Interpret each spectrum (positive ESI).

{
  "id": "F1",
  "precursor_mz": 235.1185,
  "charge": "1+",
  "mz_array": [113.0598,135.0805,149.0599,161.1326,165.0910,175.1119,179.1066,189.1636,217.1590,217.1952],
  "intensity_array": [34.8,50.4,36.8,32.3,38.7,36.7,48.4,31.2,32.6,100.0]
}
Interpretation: By mass alone: 161.1326 C12H17+. No formula scored well. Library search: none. Retention 11.5 min.

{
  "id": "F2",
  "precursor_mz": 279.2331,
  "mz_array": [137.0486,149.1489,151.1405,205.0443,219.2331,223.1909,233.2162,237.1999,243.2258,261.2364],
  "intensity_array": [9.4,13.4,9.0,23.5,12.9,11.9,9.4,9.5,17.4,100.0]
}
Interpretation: Ion formula C18H31O2+; adduct and structure open. This scan alone may not settle the call. Much of the strong signal is not assigned to this ion. Retention 10.5 min.

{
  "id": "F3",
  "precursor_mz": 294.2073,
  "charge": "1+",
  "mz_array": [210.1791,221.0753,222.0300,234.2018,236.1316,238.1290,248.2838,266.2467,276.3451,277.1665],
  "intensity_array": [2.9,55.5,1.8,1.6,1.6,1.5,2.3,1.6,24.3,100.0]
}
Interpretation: Ion formula C17H28NO3+; adduct and structure open. This scan alone may not settle the call. Retention 11.4 min.

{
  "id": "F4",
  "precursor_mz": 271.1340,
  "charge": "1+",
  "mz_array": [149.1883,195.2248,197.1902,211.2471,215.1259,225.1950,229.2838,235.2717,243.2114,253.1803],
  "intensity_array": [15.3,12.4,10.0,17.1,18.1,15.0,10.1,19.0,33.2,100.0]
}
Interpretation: Ion formula C17H19O3+; adduct and structure open. This scan alone may not settle the call. Much of the strong signal is not assigned to this ion. Retention 11.0 min.

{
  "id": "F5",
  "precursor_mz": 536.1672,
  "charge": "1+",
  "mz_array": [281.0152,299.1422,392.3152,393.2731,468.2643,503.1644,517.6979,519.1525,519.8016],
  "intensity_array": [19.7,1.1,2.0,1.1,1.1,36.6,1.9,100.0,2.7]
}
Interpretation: Likely siloxane background ion. This scan alone may not settle the call. Retention 10.4 min.

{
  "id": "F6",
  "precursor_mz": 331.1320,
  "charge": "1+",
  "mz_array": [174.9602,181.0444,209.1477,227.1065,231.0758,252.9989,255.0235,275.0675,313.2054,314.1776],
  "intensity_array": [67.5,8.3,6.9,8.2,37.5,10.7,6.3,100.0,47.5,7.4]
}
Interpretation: Losses from the precursor: C4H8 to 275.0675. No formula scored well. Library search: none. Retention 9.7 min.

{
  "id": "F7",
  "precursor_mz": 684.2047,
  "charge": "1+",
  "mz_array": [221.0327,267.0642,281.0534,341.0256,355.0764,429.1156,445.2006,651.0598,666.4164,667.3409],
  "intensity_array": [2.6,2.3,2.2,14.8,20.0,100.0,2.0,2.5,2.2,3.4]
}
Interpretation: Likely siloxane background ion. This scan alone may not settle the call. Retention 9.8 min.

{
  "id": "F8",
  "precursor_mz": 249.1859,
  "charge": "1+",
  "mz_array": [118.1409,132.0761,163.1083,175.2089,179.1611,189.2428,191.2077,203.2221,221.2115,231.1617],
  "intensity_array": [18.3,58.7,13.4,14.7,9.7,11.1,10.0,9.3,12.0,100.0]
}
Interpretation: Ion formula C16H25O2+; adduct and structure open. This scan alone may not settle the call. Much of the strong signal is not assigned to this ion. Retention 11.3 min.

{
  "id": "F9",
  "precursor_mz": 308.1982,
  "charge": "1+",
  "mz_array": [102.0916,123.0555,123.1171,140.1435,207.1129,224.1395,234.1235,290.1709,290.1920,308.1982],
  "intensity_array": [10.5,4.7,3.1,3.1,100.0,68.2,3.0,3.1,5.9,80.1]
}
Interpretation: C16H26N3O3+; most likely C16H25N3O3 as [M+H]+. No structure assigned. Retention 11.1 min.
Peaks:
308.1982 = C16H26N3O3+ precursor
224.1395 = C11H18N3O2+
207.1129 = C11H15N2O2+
123.0555 = C6H7N2O+
102.0916 = C5H12NO+

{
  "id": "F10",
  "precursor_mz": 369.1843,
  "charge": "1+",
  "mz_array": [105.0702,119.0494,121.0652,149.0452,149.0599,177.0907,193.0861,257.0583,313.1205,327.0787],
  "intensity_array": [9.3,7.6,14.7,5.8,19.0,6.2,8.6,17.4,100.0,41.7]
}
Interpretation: Ion formula probably C21H25N2O4+. This scan alone may not settle the call. Retention 11.1 min.
Peaks:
313.1205 = C17H17N2O4+
257.0583 = C13H9N2O4+
193.0861 = C11H13O3+
177.0907 = C11H13O2+
149.0599 = C9H9O2+
121.0652 = C8H9O+
119.0494 = C8H7O+
105.0702 = C8H9+

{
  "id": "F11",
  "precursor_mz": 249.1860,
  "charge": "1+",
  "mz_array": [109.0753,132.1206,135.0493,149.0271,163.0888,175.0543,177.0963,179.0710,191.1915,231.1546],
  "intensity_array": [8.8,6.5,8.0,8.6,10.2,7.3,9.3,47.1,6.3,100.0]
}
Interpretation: Ion formula C16H25O2+; adduct and structure open. This scan alone may not settle the call. Much of the strong signal is not assigned to this ion. Retention 9.9 min.

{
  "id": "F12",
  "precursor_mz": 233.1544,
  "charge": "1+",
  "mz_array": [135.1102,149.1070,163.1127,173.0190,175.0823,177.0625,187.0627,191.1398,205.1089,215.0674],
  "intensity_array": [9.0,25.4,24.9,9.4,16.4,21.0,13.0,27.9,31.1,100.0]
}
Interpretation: Ion formula C15H21O2+; adduct and structure open. This scan alone may not settle the call. Much of the strong signal is not assigned to this ion. Retention 10.7 min.

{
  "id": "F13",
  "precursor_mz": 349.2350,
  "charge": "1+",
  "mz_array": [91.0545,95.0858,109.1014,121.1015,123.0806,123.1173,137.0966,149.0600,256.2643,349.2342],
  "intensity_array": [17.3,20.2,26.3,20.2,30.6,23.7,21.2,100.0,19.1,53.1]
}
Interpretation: By mass alone: 123.1173 C9H15+, 121.1015 C9H13+, 109.1014 C8H13+, 95.0858 C7H11+, 91.0545 C7H7+. Often a marker: 91.0545 (benzyl or tropylium); isomers are possible. No formula scored well. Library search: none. Retention 11.6 min.

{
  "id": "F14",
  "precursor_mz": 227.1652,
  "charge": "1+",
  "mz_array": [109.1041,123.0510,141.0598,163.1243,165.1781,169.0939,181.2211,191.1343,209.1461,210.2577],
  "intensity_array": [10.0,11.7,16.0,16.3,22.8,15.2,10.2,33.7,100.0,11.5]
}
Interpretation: Ion formula probably C13H23O3+. This scan alone may not settle the call. Much of the strong signal is not assigned to this ion. Retention 10.0 min.

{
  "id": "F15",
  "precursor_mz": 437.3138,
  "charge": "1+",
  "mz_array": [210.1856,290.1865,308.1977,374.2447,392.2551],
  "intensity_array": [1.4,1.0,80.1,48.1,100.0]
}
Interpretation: Ion formula probably C23H41N4O4+. Retention 10.1 min.
Peaks:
392.2551 = C21H34N3O4+
374.2447 = C21H32N3O3+
308.1977 = C16H26N3O3+

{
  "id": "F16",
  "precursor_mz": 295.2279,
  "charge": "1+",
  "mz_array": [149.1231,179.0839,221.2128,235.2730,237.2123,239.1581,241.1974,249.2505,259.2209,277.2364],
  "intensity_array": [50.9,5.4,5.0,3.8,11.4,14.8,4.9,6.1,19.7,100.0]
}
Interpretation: Ion formula C18H31O3+; adduct and structure open. This scan alone may not settle the call. Much of the strong signal is not assigned to this ion. Retention 9.7 min.

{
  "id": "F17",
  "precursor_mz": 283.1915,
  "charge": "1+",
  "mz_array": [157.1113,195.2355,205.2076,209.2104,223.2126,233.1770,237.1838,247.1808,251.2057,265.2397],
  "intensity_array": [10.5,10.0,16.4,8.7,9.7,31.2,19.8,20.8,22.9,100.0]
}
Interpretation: Ion formula probably C16H27O4+. This scan alone may not settle the call. Much of the strong signal is not assigned to this ion. Retention 10.5 min.

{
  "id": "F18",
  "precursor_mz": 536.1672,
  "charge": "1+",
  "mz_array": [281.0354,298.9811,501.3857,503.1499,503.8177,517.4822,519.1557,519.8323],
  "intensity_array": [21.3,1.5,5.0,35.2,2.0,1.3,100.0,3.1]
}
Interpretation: Likely siloxane background ion. This scan alone may not settle the call. Retention 11.6 min.

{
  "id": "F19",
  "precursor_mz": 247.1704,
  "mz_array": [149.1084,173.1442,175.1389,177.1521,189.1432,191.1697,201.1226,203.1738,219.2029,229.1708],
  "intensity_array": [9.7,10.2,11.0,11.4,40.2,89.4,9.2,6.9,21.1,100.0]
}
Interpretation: Ion formula C16H23O2+; adduct and structure open. This scan alone may not settle the call. Much of the strong signal is not assigned to this ion. Retention 9.9 min.

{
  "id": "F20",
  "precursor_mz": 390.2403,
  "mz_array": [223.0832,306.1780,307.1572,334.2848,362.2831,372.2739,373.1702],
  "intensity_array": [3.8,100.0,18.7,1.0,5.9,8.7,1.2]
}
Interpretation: Ion formula C21H32N3O4+; adduct and structure open. This scan alone may not settle the call. Much of the strong signal is not assigned to this ion. Retention 11.2 min.

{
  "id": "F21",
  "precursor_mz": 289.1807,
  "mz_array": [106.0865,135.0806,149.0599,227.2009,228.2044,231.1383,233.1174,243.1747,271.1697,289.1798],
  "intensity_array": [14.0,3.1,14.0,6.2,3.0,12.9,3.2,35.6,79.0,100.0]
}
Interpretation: C18H25O3+; most likely C18H24O3 as [M+H]+. No structure assigned. Retention 10.9 min.
Peaks:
289.1798 = C18H25O3+ precursor
271.1697 = C18H23O2+
243.1747 = C17H23O+
233.1174 = C14H17O3+
231.1383 = C15H19O2+
149.0599 = C9H9O2+

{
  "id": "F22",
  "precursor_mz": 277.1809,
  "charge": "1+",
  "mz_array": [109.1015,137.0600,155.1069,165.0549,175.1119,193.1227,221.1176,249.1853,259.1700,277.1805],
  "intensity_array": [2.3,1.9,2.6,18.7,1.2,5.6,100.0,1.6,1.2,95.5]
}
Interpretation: C17H25O3+; most likely C17H24O3 as [M+H]+. No structure assigned. Retention 10.3 min.
Peaks:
277.1805 = C17H25O3+ precursor
221.1176 = C13H17O3+
193.1227 = C12H17O2+
165.0549 = C9H9O3+

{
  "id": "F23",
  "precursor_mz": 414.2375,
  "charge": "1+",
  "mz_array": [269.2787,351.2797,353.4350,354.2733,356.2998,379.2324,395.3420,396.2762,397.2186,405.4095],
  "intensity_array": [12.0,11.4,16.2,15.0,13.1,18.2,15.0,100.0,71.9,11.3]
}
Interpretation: Ion formula probably C21H33N3NaO4+. Another ion of the same compound would help confirm this. Retention 10.2 min.

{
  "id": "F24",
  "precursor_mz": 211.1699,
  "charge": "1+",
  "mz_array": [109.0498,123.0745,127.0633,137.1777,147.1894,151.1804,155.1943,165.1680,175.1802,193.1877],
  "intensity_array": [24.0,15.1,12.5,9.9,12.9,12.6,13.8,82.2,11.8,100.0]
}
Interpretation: Ion formula C13H23O2+; adduct and structure open. This scan alone may not settle the call. Much of the strong signal is not assigned to this ion. Retention 11.9 min.

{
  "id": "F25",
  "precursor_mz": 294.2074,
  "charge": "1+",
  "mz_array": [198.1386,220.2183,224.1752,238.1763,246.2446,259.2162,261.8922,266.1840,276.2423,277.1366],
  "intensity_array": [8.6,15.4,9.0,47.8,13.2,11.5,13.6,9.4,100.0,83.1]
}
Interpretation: Ion formula probably C17H28NO3+. Much of the strong signal is not assigned to this ion. Retention 10.4 min.

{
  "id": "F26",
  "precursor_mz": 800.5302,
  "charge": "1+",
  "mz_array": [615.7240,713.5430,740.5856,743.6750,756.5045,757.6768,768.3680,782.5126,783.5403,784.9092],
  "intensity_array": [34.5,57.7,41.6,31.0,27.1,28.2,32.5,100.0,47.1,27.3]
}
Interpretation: Ion formula probably C42H70N7O8+. Another ion of the same compound would help confirm this. Much of the strong signal is not assigned to this ion. Retention 10.2 min.

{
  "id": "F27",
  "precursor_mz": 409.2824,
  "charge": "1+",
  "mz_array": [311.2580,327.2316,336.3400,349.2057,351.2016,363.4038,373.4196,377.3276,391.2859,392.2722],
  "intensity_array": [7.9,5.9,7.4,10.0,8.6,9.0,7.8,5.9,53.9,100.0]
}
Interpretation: Ion formula probably C21H37N4O4+. Another ion of the same compound would help confirm this. Much of the strong signal is not assigned to this ion. Retention 10.6 min.

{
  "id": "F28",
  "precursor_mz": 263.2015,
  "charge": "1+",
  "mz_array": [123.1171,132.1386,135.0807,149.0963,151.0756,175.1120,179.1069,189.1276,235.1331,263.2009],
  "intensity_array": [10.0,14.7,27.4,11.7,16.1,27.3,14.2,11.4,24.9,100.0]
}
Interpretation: Ion formula probably C17H27O2+. Retention 11.2 min.
Peaks:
263.2009 = C17H27O2+ precursor
189.1276 = C13H17O+
179.1069 = C11H15O2+
175.1120 = C12H15O+
151.0756 = C9H11O2+
149.0963 = C10H13O+
135.0807 = C9H11O+
123.1171 = C9H15+

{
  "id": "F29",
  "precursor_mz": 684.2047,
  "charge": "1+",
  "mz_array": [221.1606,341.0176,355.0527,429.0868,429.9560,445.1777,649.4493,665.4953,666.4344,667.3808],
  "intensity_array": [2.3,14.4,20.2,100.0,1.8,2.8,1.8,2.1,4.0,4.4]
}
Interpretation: Likely siloxane background ion. This scan alone may not settle the call. Retention 10.9 min.

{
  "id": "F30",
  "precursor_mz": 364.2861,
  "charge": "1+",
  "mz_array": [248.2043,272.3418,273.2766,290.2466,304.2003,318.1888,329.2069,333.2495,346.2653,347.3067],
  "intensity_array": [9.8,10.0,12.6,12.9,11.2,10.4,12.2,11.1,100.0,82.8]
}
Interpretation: Ion formula C22H38NO3+; adduct and structure open. This scan alone may not settle the call. Much of the strong signal is not assigned to this ion. Retention 11.6 min.

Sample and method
Organism or sample type: Homo sapiens
Instrument: LTQ Orbitrap Velos
Study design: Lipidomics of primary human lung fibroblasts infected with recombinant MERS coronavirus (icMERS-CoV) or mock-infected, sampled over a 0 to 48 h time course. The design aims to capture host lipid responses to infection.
Material: primary lung fibroblasts
Treatment: mock infection (control)
Time: 24 h
Method: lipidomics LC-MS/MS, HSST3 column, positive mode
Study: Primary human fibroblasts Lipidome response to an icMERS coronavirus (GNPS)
